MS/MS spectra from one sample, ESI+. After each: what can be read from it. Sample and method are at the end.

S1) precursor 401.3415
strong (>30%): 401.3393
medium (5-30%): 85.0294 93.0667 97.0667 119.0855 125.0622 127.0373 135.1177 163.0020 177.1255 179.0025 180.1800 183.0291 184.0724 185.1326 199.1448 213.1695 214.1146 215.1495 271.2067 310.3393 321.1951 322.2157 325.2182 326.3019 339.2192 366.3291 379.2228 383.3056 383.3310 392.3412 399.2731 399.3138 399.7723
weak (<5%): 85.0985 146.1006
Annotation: The ion is C27H45O2+. Retention 685 s.

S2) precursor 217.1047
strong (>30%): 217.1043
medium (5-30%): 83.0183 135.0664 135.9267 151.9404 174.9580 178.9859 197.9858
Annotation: Likely inorganic or metal-containing ion. A better scan would help confirm this. Retention 692 s.

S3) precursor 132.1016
strong (>30%): 86.0960 [C5H12N+ (CH2O2 lost)] 132.1010 [precursor]
medium (5-30%): 83.9978 89.0010 93.9976 112.0172
weak (<5%): 97.9996 98.0102 126.9677
Annotation: Likely formula C6H13NO2 ([M+H]+, ion C6H14NO2+). A better scan would help confirm this. Retention 673 s.
Structure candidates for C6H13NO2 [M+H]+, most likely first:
- Leucine, CC(C)CC(N)C(=O)O (0.45)
- Isoleucine, CCC(C)C(N)C(=O)O (0.09)
- not listed (0.46)

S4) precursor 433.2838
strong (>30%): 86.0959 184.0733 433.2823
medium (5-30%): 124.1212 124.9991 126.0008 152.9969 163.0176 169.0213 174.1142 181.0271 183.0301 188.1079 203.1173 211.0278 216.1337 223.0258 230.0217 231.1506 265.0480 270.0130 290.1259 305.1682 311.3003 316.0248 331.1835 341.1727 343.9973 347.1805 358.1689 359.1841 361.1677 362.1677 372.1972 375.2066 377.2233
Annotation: By mass alone: 86.0959 C5H12N+. No formula scored well. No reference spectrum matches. Retention 686 s.

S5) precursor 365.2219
strong (>30%): 251.0814 [C15H11N2O2+] 365.2232 [precursor]
medium (5-30%): 223.0842 235.0837 238.0726 [C14H10N2O2+•] 252.0880 [C15H12N2O2+•] 253.0962 [C15H13N2O2+] 350.1946
weak (<5%): 254.0987 347.2047 351.2066 [C22H27N2O2+ (CH2 lost)]
Annotation: [M+H]+ of C23H28N2O2; a weak lead is 1-(methylamino)-4-(octylamino)anthracene-9,10-dione, CCCCCCCCNc1ccc(NC)c2c1C(=O)c1ccccc1C2=O or something close to it. Retention 666 s.
Structure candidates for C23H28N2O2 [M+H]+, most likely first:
- 1-(methylamino)-4-(octylamino)anthracene-9,10-dione, CCCCCCCCNc1ccc(NC)c2c1C(=O)c1ccccc1C2=O (0.23)
- 1-(2-ethylhexylamino)-4-(methylamino)anthracene-9,10-dione, CCCCC(CC)CNc1ccc(NC)c2c1C(=O)c1ccccc1C2=O (0.20)
- not listed (0.57)

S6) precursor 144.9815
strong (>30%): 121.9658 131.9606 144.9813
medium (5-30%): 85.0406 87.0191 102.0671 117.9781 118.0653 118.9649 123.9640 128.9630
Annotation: Likely inorganic or metal-containing ion. Retention 671 s.

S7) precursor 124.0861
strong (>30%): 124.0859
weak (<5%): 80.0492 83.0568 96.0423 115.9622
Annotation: The ion is C6H10N3+. A better scan would help confirm this. Retention 684 s.

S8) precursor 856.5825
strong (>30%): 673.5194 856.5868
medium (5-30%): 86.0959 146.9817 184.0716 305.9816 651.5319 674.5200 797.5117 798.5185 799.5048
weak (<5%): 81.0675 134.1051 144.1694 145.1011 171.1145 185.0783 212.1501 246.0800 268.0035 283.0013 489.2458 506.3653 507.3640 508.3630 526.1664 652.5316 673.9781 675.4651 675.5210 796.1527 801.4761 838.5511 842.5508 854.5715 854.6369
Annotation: Losses from the precursor: C3H9N to 797.5117. By mass alone: 86.0959 C5H12N+. No formula scored well. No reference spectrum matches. Retention 687 s.

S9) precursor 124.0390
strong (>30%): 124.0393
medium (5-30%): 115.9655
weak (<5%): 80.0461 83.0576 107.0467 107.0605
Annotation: The ion is C6H6NO2+. A better scan would help confirm this. Retention 686 s.

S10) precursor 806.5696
strong (>30%): 184.0731 [C5H15NO4P+]
medium (5-30%): 806.5717 [precursor]
Annotation: Likely formula C46H80NO8P ([M+H]+, ion C46H81NO8P+). A better scan would help confirm this. Retention 678 s.

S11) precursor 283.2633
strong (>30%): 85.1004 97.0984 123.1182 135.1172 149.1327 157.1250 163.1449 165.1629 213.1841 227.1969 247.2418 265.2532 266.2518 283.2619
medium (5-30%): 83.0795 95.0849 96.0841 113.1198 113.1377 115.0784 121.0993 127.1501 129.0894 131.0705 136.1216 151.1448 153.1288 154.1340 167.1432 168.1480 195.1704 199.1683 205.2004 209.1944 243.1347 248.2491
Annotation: The ion is C18H35O2+. Much of the strong signal is not assigned to this ion. Retention 663 s.

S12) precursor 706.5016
strong (>30%): 184.0730 [C5H15NO4P+] 706.5024 [precursor]
weak (<5%): 185.0774
Annotation: A weak lead: PS O-31:1, C37H72NO9P, [M+H]+. Retention 662 s.

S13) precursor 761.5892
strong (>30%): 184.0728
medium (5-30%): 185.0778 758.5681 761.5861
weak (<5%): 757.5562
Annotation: Ion formula probably C42H83NO8P+. What was isolated is the M+1 isotope of that ion. Retention 678 s.

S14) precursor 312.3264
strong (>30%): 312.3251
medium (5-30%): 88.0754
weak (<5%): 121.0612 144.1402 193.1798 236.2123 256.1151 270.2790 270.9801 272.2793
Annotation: Ion formula probably C20H42NO+. Retention 690 s.

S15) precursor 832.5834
strong (>30%): 184.0728 832.5834 [precursor]
medium (5-30%): 146.9817 [C2H5NaO4P+] 649.5167 650.5185 773.5084 [C43H75NaO8P+ (C3H9N lost)] 774.5115
weak (<5%): 86.0960 [C5H12N+] 185.0758 341.3070 627.5361 651.5244 775.5153
Annotation: Ion formula probably C46H84NNaO8P+. Retention 687 s.

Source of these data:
Organism or sample type: Mus musculus
MS platform: maXis
Health: autism spectrum disorder model
Data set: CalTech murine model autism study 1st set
